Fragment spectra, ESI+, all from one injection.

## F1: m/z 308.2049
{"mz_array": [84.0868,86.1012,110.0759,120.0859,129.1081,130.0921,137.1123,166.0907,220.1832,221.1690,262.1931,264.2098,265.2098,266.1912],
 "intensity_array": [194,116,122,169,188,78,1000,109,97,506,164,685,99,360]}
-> No annotation. It comes off at 2.6 min.

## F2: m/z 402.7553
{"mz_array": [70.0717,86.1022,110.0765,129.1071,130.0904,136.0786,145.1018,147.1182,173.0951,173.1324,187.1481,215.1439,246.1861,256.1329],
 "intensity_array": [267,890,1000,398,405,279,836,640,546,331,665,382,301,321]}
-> Fragments with one fitting formula: 147.1182 C11H15+. It comes off at 3.1 min.

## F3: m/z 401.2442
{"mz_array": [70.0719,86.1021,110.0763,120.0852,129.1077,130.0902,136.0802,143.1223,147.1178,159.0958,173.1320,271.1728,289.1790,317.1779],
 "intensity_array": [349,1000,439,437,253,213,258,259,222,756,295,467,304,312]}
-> Fragments with one fitting formula: 147.1178 C11H15+. It comes off at 3.4 min.

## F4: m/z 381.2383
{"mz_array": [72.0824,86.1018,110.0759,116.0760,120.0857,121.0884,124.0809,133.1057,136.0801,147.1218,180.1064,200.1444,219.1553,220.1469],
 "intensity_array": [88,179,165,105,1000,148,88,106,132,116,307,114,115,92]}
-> Fragments with one fitting formula: 72.0824 C4H10N+. It comes off at 3.9 min.

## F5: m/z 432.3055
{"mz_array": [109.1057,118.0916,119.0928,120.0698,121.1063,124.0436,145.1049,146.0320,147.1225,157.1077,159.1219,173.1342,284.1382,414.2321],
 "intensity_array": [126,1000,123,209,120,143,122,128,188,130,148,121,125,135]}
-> Fragments with one fitting formula: 173.1342 C13H17+. It comes off at 4.6 min.

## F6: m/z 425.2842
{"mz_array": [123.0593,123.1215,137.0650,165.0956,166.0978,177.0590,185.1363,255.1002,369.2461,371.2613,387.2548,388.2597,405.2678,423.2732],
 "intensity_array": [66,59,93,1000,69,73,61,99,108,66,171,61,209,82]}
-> Formula candidates: C23H41N2O3S+ (score 0.10, explains 62%). It comes off at 4.7 min.

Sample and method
Organism or sample type: Mus musculus
Acquired on: impact
Preparation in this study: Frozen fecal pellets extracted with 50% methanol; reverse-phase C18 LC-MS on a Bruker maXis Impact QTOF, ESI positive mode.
Time: day 28 post-infection
Treatment: uninfected control
Material: feces
Infection phase: post
Extract: 50% methanol
Method: LC-MS C18 positive ESI, maXis Impact
Latitude and longitude as deposited: 32.84 N, 117.26 W
Health: healthy
Repository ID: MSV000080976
